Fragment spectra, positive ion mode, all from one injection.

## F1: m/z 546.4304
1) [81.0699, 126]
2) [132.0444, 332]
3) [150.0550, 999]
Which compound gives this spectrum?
Best ion formula, uncertain: C37H56NO2+.
Structure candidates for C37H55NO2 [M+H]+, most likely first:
- CC(C)=CCCC(C)=CCCC(C)=CCCC(C)=CCCC(C)=CCCC(C)=CCc1cc(C(=O)O)ccc1N: 0.14
- CC(C)=CCCC(C)=CCCC(C)=CCN(CC=C(C)CCC=C(C)CCC=C(C)C)c1cccc(C(=O)O)c1: 0.04
- CCC(CCC(C)C1CCC2C3CC=C4CC(OC(=O)C=Cc5cccnc5)CCC4(C)C3CCC12C)C(C)C (in silico): 0.03
- other: 0.79
Peak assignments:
- 81.0699 C6H9+
- 132.0444 C8H6NO+
- 150.0550 C8H8NO2+

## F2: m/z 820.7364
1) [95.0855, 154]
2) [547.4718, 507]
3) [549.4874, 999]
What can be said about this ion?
Best ion formula, uncertain: C51H98NO6+.
Peak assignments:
- 95.0855 C7H11+
- 547.4718 C35H63O4+
- 549.4874 C35H65O4+

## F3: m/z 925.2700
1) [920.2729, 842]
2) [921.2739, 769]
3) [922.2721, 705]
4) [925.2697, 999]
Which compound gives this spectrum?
Reads as siloxane background ion. This scan alone may not settle the call.

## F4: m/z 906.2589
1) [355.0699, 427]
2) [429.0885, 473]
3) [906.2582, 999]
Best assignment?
Reads as siloxane background ion. This scan alone may not settle the call.

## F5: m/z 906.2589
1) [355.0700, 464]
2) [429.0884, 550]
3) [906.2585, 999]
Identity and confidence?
Reads as siloxane background ion. This scan alone may not settle the call.

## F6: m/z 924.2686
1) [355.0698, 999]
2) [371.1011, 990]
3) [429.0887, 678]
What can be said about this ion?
Reads as siloxane background ion.

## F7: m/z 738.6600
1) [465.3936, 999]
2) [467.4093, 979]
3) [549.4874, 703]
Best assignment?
Likely formula C45H84O6 ([M+NH4]+, ion C45H88NO6+). Class: Glycerolipids.
Peak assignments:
- 465.3936 C29H53O4+
- 467.4093 C29H55O4+
- 549.4874 C35H65O4+

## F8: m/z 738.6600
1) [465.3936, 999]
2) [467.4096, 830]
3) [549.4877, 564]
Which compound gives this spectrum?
Likely formula C45H84O6 ([M+NH4]+, ion C45H88NO6+). Class: Glycerolipids.
Peak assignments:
- 465.3936 C29H53O4+
- 467.4096 C29H55O4+
- 549.4877 C35H65O4+

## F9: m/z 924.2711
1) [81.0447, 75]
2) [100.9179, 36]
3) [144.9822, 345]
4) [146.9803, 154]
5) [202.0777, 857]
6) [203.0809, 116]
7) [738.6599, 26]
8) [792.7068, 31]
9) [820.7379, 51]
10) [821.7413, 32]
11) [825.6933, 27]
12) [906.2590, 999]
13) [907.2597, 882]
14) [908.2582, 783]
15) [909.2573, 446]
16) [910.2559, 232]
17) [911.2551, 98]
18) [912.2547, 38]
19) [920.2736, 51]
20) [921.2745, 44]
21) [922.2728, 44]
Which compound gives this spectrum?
Reads as siloxane background ion. This scan alone may not settle the call.

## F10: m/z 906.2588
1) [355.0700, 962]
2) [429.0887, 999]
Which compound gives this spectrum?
Reads as siloxane background ion. This scan alone may not settle the call.

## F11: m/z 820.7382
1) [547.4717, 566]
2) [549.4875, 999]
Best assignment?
Likely formula C51H94O6 ([M+NH4]+, ion C51H98NO6+). Class: Glycerolipids.
Peak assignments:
- 547.4717 C35H63O4+
- 549.4875 C35H65O4+

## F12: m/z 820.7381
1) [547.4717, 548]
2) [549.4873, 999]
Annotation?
Likely formula C51H94O6 ([M+NH4]+, ion C51H98NO6+). Class: Glycerolipids.
Peak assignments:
- 547.4717 C35H63O4+
- 549.4873 C35H65O4+

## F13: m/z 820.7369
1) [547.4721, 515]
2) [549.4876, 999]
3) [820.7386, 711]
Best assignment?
Likely formula C51H94O6 ([M+NH4]+, ion C51H98NO6+). Class: Glycerolipids.
Peak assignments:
- 547.4721 C35H63O4+
- 549.4876 C35H65O4+
- 820.7386 C51H98NO6+ (precursor)

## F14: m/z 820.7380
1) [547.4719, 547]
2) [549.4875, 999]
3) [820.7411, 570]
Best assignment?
Likely formula C51H94O6 ([M+NH4]+, ion C51H98NO6+). Class: Glycerolipids.
Peak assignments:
- 547.4719 C35H63O4+
- 549.4875 C35H65O4+
- 820.7411 C51H98NO6+ (precursor)

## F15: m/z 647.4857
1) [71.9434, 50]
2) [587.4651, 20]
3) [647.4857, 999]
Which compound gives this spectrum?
Likely formula C37H68O7 ([M+Na]+, ion C37H68NaO7+).

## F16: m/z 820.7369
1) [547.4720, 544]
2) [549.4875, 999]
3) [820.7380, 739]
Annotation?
Likely formula C51H94O6 ([M+NH4]+, ion C51H98NO6+).
Peak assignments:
- 547.4720 C35H63O4+
- 549.4875 C35H65O4+
- 820.7380 C51H98NO6+ (precursor)

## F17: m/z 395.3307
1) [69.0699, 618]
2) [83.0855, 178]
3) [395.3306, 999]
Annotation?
Best ion formula, uncertain: C28H43O+.
Peak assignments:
- 69.0699 C5H9+
- 83.0855 C6H11+
- 395.3306 C28H43O+ (precursor)

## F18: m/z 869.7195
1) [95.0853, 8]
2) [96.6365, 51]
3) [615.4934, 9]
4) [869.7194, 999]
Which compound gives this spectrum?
Best ion formula, uncertain: C53H98NaO7+. This ion alone may not settle the call.

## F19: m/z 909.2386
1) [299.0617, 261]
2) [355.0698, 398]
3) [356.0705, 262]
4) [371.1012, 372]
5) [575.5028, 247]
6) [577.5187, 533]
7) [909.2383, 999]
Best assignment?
Reads as siloxane background ion.

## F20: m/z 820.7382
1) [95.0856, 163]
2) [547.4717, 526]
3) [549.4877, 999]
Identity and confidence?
Likely formula C51H94O6 ([M+NH4]+, ion C51H98NO6+). Class: Glycerolipids.
Peak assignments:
- 95.0856 C7H11+
- 547.4717 C35H63O4+
- 549.4877 C35H65O4+

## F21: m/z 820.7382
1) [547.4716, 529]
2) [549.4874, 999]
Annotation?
Likely formula C51H94O6 ([M+NH4]+, ion C51H98NO6+). Class: Glycerolipids.
Peak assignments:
- 547.4716 C35H63O4+
- 549.4874 C35H65O4+

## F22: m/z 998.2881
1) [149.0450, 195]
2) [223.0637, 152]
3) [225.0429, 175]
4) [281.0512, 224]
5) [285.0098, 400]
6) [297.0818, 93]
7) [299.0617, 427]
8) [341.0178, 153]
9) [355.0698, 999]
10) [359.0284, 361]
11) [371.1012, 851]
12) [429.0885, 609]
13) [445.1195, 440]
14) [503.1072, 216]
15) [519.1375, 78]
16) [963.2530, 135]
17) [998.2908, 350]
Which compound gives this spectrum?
Precursor loses H2O + NH3 to 963.2530. Fragments with one fitting formula: 149.0450 C5H9O5+.
